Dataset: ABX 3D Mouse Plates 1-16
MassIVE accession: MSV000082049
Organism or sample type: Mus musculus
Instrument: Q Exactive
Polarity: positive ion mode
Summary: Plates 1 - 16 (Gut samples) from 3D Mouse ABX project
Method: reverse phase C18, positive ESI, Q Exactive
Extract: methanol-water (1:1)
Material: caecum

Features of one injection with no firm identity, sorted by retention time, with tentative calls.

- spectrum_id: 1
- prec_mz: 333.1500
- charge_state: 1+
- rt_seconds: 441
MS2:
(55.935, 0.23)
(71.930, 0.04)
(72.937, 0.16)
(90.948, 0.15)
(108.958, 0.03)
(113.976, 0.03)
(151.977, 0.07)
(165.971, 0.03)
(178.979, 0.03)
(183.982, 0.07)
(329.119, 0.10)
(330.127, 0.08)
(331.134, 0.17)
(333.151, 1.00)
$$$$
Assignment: Probably not a sample metabolite as such: iron adduct ion, FeC16H27N3O+.

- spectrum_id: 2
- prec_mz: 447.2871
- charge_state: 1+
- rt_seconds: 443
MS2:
(65.982, 0.05)
(73.883, 0.07)
(98.984, 0.40) [H4O4P+]
(136.076, 0.14)
(155.010, 1.00) [C3H8O5P+]
(182.081, 0.08)
(183.042, 0.98) [C5H12O5P+]
(245.118, 0.07) [C15H17O3+]
$$$$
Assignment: Ion formula probably C23H44O6P+. Another ion of the same compound would help confirm this.

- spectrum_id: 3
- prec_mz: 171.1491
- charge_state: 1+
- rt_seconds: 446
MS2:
(55.055, 0.06) [C4H7+]
(72.045, 0.64) [C3H6NO+ loss of C6H13N]
(83.086, 0.15) [C6H11+ loss of C3H8N2O]
(89.071, 0.80) [C3H9N2O+ loss of C6H10]
(92.050, 0.04) [C6H6N+ loss of C3H13NO]
(130.966, 0.06)
(148.977, 0.11)
(171.149, 1.00) [C9H19N2O+ (precursor)]
$$$$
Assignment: Tentatively 3-Cyclohexyl-1,1-dimethylurea, CN(C)C(=O)NC1CCCCC1 (C9H18N2O, [M+H]+).
Ranked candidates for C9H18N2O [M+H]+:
  3-Cyclohexyl-1,1-dimethylurea, CN(C)C(=O)NC1CCCCC1 0.58
  other 0.42

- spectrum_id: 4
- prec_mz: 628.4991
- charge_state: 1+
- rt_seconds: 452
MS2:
(59.050, 0.04) [C3H7O+]
(87.044, 0.04) [C4H7O2+]
(89.060, 1.00) [C4H9O2+]
(133.086, 0.66) [C6H13O3+]
(177.113, 0.13) [C8H17O4+]
(415.256, 0.07)
$$$$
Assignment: [M+NH4]+ of C32H66O10; a weak lead is CCCCCCCCCCCCCCOCCOCCOCCOCCOCCOCCOCCOCCOCCO or something close to it. Likely class: Organooxygen compounds.
Ranked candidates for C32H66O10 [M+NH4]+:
  CCCCCCCCCCCCCCOCCOCCOCCOCCOCCOCCOCCOCCOCCO 0.65
  other 0.35

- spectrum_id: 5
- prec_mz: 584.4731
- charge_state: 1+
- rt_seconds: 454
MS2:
(87.044, 0.06) [C4H7O2+]
(89.060, 1.00) [C4H9O2+]
(133.086, 0.65) [C6H13O3+]
(177.112, 0.16) [C8H17O4+]
(371.228, 0.16) [C16H35O9+]
$$$$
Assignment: [M+NH4]+ of C30H62O9; a weak lead is CCCCCCCCCCCCCCOCCOCCOCCOCCOCCOCCOCCOCCO or something close to it. Likely class: Organooxygen compounds.
Ranked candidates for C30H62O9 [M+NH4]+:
  CCCCCCCCCCCCCCOCCOCCOCCOCCOCCOCCOCCOCCO 0.60
  other 0.40

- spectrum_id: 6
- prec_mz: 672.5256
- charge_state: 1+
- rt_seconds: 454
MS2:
(59.050, 0.07) [C3H7O+]
(86.096, 0.06)
(87.044, 0.10) [C4H7O2+]
(89.060, 1.00) [C4H9O2+]
(133.086, 0.61) [C6H13O3+]
(145.165, 0.07)
(177.113, 0.14) [C8H17O4+]
(359.446, 0.07)
(446.929, 0.06)
(642.676, 0.08)
$$$$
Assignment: Ion C34H74NO11+, likely [M+NH4]+ of C34H70O11; structure open. Likely class: Organooxygen compounds.
Ranked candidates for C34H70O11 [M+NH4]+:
  CCCCCCCCCCCCCCOCCOCCOCCOCCOCCOCCOCCOCCOCCOCCO 0.28
  CCCCCCCCCCCCC(C)OCCOCCOCCOCCOCCOCCOCCOCCOCCOCCO (in silico) 0.05
  other 0.67

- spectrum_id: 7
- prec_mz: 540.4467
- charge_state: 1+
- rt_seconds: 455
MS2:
(89.060, 1.00)
(133.086, 0.82)
(177.112, 0.13)
(327.201, 0.23) [C14H31O8+]
$$$$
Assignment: [M+NH4]+ of C28H58O8; a weak lead is CCCCCCCCCCCCCCOCCOCCOCCOCCOCCOCCOCCO or something close to it. Likely class: Organooxygen compounds.
Ranked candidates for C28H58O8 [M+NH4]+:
  CCCCCCCCCCCCCCOCCOCCOCCOCCOCCOCCOCCO 0.60
  other 0.40

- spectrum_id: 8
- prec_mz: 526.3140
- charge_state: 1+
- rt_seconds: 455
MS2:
(57.070, 0.17) [C4H9+]
(60.045, 0.06) [C2H6NO+]
(71.086, 0.18) [C5H11+]
(88.039, 0.55) [C3H6NO2+]
(89.060, 0.27) [C4H9O2+]
(98.984, 0.13) [H4O4P+]
(104.107, 0.07) [C5H14NO+]
(106.050, 0.33) [C3H8NO3+]
(133.086, 0.17) [C6H13O3+]
(155.010, 0.35) [C3H8O5P+]
(173.022, 0.06) [C3H10O6P+]
(184.073, 0.22) [C5H15NO4P+]
(341.305, 1.00) [C21H41O3+]
(421.272, 0.06) [C21H42O6P+]
$$$$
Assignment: A weak lead: LPS 18:0, C24H48NO9P, [M+H]+.

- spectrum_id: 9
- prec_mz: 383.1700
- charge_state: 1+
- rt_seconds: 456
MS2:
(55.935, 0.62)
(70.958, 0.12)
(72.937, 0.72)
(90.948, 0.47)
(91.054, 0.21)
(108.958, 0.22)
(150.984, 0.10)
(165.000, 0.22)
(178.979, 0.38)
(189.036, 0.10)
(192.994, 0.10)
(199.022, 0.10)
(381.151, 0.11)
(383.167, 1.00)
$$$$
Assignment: Probably not a sample metabolite as such: iron adduct ion, FeC13H33N3O6+.

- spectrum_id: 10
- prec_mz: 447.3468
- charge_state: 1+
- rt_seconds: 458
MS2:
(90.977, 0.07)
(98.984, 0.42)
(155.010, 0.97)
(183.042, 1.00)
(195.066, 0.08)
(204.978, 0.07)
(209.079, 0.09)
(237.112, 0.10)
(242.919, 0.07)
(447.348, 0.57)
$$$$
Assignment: Ion formula probably C28H47O4+. A better scan would help confirm this. Much of the strong signal is not assigned to this ion.

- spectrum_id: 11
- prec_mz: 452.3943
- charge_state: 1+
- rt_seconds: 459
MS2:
(89.060, 1.00)
(133.086, 0.68)
(177.112, 0.09)
(239.149, 0.58) [C10H23O6+]
$$$$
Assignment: Likely CCCCCCCCCCCCCCOCCOCCOCCOCCOCCO or a close isomer (C24H50O6, [M+NH4]+). Likely class: Organooxygen compounds.
Ranked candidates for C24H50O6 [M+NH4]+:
  CCCCCCCCCCCCCCOCCOCCOCCOCCOCCO 0.74
  other 0.26

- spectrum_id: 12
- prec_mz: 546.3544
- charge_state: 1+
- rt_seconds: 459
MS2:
(66.883, 0.06)
(77.942, 0.07)
(83.085, 0.08) [C6H11+]
(86.097, 0.14) [C5H12N+]
(104.107, 1.00) [C5H14NO+]
(146.982, 0.11) [C2H5NaO4P+]
(155.010, 0.14)
(372.437, 0.08)
(470.495, 0.07)
(478.058, 0.08)
(487.278, 0.18) [C23H45NaO7P+ loss of C3H9N]
(536.300, 0.09)
$$$$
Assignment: Ion C26H54NNaO7P+, likely [M+Na]+ of C26H54NO7P; structure open. Likely class: Glycerophospholipids.

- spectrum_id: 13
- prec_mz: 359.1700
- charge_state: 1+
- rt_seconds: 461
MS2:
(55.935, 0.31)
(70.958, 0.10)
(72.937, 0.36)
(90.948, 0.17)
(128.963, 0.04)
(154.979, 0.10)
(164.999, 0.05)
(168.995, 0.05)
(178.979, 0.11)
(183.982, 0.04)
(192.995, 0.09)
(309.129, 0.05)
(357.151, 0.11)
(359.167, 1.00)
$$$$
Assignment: Probably not a sample metabolite as such: iron adduct ion, FeC17H35O2S+.

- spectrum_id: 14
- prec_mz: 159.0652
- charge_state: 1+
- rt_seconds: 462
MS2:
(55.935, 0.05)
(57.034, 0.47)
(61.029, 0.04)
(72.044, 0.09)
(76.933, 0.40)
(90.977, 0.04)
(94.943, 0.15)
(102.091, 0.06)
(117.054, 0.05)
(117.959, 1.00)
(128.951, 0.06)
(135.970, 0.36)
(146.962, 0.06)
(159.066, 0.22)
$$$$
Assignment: Ion C7H11O4+, likely [M+H]+ of C7H10O4; structure open.

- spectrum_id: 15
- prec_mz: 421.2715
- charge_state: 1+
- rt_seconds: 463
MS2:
(57.070, 0.06) [C4H9+]
(95.086, 0.06) [C7H11+]
(98.984, 0.46) [H4O4P+]
(155.011, 0.75) [C3H8O5P+]
(183.042, 1.00) [C5H12O5P+]
(341.267, 0.07)
$$$$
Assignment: Ion formula probably C21H42O6P+.

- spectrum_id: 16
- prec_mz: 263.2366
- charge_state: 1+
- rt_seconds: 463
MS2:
(57.070, 0.16) [C4H9+]
(67.055, 0.32) [C5H7+]
(81.070, 0.61) [C6H9+]
(95.086, 0.60) [C7H11+]
(107.086, 0.15) [C8H11+]
(109.101, 0.49) [C8H13+]
(119.086, 0.19) [C9H11+]
(121.101, 0.17) [C9H13+]
(123.117, 0.23) [C9H15+]
(133.101, 0.18) [C10H13+]
(147.117, 0.18) [C11H15+]
(161.132, 0.18) [C12H17+]
(245.227, 0.56) [C18H29+ loss of H2O]
(263.237, 1.00) [C18H31O+ (precursor)]
$$$$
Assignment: The ion is C18H31O+. Likely class: Fatty Acyls.

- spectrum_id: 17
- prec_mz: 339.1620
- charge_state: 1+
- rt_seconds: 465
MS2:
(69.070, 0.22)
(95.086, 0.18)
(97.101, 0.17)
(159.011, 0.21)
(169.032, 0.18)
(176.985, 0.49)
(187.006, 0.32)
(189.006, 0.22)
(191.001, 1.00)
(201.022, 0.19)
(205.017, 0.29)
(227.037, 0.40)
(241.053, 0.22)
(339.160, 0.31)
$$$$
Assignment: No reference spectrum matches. No formula scored well. Low-mass fragments fit 97.101 C7H13+, 95.086 C7H11+, 69.070 C5H9+.

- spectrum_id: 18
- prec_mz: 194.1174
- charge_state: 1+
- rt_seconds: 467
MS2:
(58.066, 0.22) [C3H8N+]
(107.049, 0.04) [C7H7O+ loss of C4H9NO]
(135.044, 0.77) [C8H7O2+ loss of C3H9N]
(194.117, 1.00) [C11H16NO2+ (precursor)]
$$$$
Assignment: Tentatively (4-carboxyphenyl)methyl-trimethylazanium, C[N+](C)(C)Cc1ccc(C(=O)O)cc1 (C11H16NO2, [M]+).
Ranked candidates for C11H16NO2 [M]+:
  (4-carboxyphenyl)methyl-trimethylazanium, C[N+](C)(C)Cc1ccc(C(=O)O)cc1 0.58
  (3-carboxyphenyl)methyl-trimethylazanium, C[N+](C)(C)Cc1cccc(C(=O)O)c1 0.06
  other 0.36

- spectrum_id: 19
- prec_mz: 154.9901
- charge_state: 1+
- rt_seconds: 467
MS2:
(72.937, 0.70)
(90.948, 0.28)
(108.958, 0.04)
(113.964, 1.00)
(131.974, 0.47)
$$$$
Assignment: Reads as inorganic or metal-containing ion.

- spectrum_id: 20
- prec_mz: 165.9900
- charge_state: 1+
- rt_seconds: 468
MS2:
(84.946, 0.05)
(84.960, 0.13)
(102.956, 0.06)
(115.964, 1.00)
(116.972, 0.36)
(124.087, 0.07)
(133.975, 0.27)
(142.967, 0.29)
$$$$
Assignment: Reads as inorganic or metal-containing ion.

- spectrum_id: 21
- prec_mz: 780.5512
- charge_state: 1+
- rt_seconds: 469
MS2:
(57.070, 0.08) [C4H9+]
(81.070, 0.10) [C6H9+]
(85.101, 0.06) [C6H13+]
(86.097, 0.45) [C5H12N+]
(95.086, 0.07) [C7H11+]
(146.982, 1.00) [C2H5NaO4P+]
(597.488, 0.15) [C39H65O4+]
(721.481, 0.06)
$$$$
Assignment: Ion C42H80NNaO8P+, likely [M+Na]+ of C42H80NO8P; structure open. Likely class: Glycerophospholipids.

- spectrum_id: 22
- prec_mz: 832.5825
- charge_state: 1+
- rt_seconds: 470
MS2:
(57.070, 0.04) [C4H9+]
(67.054, 0.04) [C5H7+]
(81.070, 0.06) [C6H9+]
(86.096, 0.81) [C5H12N+]
(91.054, 0.07) [C7H7+]
(146.982, 1.00) [C2H5NaO4P+]
(184.073, 0.07)
(337.156, 0.04)
(649.517, 0.21)
(772.157, 0.04)
$$$$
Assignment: Ion C46H84NNaO8P+, likely [M+Na]+ of C46H84NO8P; structure open. Likely class: Glycerophospholipids.

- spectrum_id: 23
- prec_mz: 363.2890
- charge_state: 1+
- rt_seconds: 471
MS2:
(50.945, 0.04)
(64.978, 0.05)
(69.070, 0.06) [C5H9+]
(123.081, 0.13) [C8H11O+]
(136.101, 0.06)
(179.143, 0.60) [C12H19O+]
(207.840, 0.05)
(251.047, 0.10)
(363.289, 1.00) [C23H39O3+ (precursor)]
$$$$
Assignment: Ion formula probably C23H39O3+.

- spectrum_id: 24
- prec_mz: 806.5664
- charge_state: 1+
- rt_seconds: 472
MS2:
(74.926, 0.05)
(81.070, 0.08) [C6H9+]
(86.096, 0.65) [C5H12N+]
(95.085, 0.11) [C7H11+]
(104.913, 0.06)
(146.982, 1.00) [C2H5NaO4P+]
(184.074, 0.33)
(623.500, 0.10)
$$$$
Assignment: Ion formula probably C44H82NNaO8P+. Likely class: Glycerophospholipids.

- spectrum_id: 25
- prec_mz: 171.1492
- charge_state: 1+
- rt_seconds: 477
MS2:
(55.055, 0.07) [C4H7+]
(72.045, 0.73) [C3H6NO+ loss of C6H13N]
(83.086, 0.18) [C6H11+ loss of C3H8N2O]
(89.071, 1.00) [C3H9N2O+ loss of C6H10]
(92.050, 0.07) [C6H6N+ loss of C3H13NO]
(93.057, 0.05)
(148.977, 0.05)
(171.149, 0.94) [C9H19N2O+ (precursor)]
$$$$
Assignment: Ion C9H19N2O+, likely [M+H]+ of C9H18N2O; structure open.
Ranked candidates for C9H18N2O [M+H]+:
  3-Cyclohexyl-1,1-dimethylurea, CN(C)C(=O)NC1CCCCC1 0.28
  other 0.72

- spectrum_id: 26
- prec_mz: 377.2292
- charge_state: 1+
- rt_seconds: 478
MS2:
(57.070, 1.00) [C4H9+]
(68.033, 0.06)
(85.999, 0.05)
(101.118, 0.06)
(156.138, 0.44)
(329.722, 0.06)
(335.166, 0.38)
(336.171, 0.12)
$$$$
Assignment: Ion formula probably C20H34NaO5+. Another ion of the same compound would help confirm this.

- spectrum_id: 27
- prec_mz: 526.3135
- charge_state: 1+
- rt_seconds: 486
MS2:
(57.070, 0.19) [C4H9+]
(60.045, 0.06) [C2H6NO+]
(71.086, 0.12) [C5H11+]
(85.101, 0.09) [C6H13+]
(88.039, 0.64) [C3H6NO2+]
(97.101, 0.08) [C7H13+]
(98.984, 0.09) [H4O4P+]
(104.107, 0.07) [C5H14NO+]
(106.050, 0.35) [C3H8NO3+]
(109.102, 0.06) [C8H13+]
(155.010, 0.35) [C3H8O5P+]
(184.071, 0.06)
(341.305, 1.00) [C21H41O3+]
(342.309, 0.06)
$$$$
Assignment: A weak lead: LPS 18:0, C24H48NO9P, [M+H]+.

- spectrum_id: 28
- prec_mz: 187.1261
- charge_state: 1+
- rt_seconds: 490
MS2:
(83.086, 0.19) [C6H11+]
(88.022, 1.00) [C3H6NS+ loss of C6H13N]
(113.000, 0.34)
(187.127, 0.28) [C9H19N2S+ (precursor)]
$$$$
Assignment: Ion C9H19N2S+, likely [M+H]+ of C9H18N2S; structure open.
Ranked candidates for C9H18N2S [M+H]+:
  3-cyclohexyl-1,1-dimethylthiourea, CN(C)C(=S)NC1CCCCC1 0.12
  3-butyl-2,3,6,7-tetrahydro-1,4-thiazepin-5-amine, CCCCC1CSCCC(N)=N1 0.03
  other 0.85

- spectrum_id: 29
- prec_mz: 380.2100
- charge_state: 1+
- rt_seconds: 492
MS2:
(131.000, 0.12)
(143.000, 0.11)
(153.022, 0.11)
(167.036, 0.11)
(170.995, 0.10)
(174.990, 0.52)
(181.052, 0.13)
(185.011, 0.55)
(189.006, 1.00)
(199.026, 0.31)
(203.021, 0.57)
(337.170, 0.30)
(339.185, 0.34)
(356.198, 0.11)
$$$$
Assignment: Reads as metal adduct ion.
